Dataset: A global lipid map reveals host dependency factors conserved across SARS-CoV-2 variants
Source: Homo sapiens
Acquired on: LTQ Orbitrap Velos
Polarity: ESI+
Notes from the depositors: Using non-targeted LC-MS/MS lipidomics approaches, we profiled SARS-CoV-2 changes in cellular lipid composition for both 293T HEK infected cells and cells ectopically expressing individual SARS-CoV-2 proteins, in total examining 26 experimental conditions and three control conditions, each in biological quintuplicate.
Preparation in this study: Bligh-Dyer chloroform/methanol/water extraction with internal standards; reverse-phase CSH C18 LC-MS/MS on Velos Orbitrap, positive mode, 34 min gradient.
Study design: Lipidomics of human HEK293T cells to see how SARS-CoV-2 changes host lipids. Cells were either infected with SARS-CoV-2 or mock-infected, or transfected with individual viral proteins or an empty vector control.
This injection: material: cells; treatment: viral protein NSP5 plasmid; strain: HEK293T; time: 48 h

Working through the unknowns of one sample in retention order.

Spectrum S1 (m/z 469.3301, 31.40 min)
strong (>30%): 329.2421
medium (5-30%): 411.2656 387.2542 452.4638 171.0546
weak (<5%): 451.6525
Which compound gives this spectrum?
Ion formula probably C28H46NaO4+. A better scan would help confirm this.

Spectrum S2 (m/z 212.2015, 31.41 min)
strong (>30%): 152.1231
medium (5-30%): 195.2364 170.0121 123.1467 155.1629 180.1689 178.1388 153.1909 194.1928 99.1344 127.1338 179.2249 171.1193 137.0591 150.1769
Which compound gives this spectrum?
Ion formula probably C13H26NO+. Some main peaks are unassigned, so the spectrum may be mixed.

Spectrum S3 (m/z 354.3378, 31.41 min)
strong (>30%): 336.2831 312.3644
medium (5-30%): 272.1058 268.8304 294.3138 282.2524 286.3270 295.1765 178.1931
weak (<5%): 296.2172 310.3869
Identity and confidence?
Ion formula probably C22H44NO2+. Some main peaks are unassigned, so the spectrum may be mixed.

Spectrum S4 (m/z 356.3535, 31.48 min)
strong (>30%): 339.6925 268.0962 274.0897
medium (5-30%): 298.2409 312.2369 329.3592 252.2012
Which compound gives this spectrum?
Ion formula probably C22H46NO2+. Some main peaks are unassigned, so the spectrum may be mixed.

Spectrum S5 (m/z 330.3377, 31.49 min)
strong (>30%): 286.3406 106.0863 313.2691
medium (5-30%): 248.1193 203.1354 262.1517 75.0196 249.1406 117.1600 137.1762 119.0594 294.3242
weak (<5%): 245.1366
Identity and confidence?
The ion is C20H44NO2+. Some main peaks are unassigned, so the spectrum may be mixed.

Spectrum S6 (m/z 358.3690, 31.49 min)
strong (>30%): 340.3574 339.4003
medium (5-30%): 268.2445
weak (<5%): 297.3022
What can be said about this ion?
Likely formula C22H47NO2 ([M+H]+, ion C22H48NO2+).
Assigned peaks: 340.3574 = C22H46NO+ loss of H2O

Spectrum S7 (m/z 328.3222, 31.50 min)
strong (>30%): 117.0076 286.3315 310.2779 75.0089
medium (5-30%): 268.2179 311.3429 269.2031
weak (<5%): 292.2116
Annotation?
Ion formula probably C20H42NO2+. Some main peaks are unassigned, so the spectrum may be mixed.

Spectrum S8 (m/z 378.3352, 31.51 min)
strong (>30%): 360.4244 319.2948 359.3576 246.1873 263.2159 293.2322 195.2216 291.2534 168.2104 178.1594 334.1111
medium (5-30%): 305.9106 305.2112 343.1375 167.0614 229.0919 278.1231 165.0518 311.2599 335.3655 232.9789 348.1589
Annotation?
Ion formula probably C22H45NNaO2+. This ion alone may not settle the call. Some main peaks are unassigned, so the spectrum may be mixed.

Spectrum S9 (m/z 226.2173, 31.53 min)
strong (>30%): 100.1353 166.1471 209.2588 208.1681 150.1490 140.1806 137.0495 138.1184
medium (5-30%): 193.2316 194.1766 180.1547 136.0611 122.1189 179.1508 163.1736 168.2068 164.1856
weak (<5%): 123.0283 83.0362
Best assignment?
Ion formula probably C14H28NO+. A better scan would help confirm this. Some main peaks are unassigned, so the spectrum may be mixed.

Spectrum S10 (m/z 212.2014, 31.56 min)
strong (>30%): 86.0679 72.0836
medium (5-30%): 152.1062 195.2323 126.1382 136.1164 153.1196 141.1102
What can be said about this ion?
Ion formula probably C13H26NO+. A better scan would help confirm this. Some main peaks are unassigned, so the spectrum may be mixed.

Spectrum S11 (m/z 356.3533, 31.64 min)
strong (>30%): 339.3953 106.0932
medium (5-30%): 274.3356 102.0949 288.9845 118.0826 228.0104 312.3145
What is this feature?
The ion is C22H46NO2+.

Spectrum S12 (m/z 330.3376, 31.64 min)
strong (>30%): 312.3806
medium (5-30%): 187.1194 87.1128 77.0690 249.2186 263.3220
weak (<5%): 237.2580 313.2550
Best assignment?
The ion is C20H44NO2+. Some main peaks are unassigned, so the spectrum may be mixed.

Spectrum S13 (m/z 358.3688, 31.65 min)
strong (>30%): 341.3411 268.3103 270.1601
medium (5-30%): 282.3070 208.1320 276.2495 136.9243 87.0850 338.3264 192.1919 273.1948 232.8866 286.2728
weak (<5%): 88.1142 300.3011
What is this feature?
The ion is C22H48NO2+.

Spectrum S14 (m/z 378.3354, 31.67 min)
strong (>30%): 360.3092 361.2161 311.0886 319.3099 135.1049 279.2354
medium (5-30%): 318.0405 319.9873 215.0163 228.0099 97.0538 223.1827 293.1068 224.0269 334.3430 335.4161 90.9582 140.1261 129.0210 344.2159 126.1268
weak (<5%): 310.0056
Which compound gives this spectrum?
Ion formula probably C22H45NNaO2+. This ion alone may not settle the call. Some main peaks are unassigned, so the spectrum may be mixed.

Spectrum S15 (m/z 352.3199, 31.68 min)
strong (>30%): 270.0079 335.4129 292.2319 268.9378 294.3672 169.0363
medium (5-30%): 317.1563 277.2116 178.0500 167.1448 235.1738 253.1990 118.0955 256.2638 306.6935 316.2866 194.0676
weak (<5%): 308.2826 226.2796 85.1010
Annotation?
Ion formula probably C20H43NNaO2+. This ion alone may not settle the call. Some main peaks are unassigned, so the spectrum may be mixed.

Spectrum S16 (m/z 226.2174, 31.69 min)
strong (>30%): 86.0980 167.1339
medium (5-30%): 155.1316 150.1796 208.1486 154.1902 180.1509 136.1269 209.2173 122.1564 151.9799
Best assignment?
Ion formula probably C14H28NO+. A better scan would help confirm this. Some main peaks are unassigned, so the spectrum may be mixed.

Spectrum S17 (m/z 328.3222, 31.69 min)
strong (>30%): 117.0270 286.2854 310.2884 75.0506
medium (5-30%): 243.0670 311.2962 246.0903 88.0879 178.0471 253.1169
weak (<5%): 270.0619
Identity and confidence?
Ion formula probably C20H42NO2+. Some main peaks are unassigned, so the spectrum may be mixed.

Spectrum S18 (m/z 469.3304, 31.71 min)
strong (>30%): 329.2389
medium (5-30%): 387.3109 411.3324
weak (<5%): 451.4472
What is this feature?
Ion formula probably C28H46NaO4+. A better scan would help confirm this. Some main peaks are unassigned, so the spectrum may be mixed.

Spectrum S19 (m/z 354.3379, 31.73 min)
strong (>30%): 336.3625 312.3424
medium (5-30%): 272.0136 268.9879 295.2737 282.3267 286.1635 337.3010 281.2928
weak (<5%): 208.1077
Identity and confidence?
Ion formula probably C22H44NO2+. Some main peaks are unassigned, so the spectrum may be mixed.

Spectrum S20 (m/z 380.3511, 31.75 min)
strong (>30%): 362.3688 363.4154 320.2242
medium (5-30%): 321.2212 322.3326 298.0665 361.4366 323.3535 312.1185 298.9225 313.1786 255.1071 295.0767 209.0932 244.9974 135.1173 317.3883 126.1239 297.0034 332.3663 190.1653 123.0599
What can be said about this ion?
Ion formula probably C22H47NNaO2+. This ion alone may not settle the call. Some main peaks are unassigned, so the spectrum may be mixed.

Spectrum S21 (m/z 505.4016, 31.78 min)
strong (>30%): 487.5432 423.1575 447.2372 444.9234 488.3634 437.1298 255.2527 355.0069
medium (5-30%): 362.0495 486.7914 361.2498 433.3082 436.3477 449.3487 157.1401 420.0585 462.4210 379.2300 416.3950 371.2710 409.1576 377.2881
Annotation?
Ion formula probably C30H53N2O4+. A better scan would help confirm this. Some main peaks are unassigned, so the spectrum may be mixed.

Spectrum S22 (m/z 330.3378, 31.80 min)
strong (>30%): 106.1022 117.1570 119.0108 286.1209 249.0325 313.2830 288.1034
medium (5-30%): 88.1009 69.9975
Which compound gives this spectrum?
Ion formula probably C20H44NO2+. Some main peaks are unassigned, so the spectrum may be mixed.
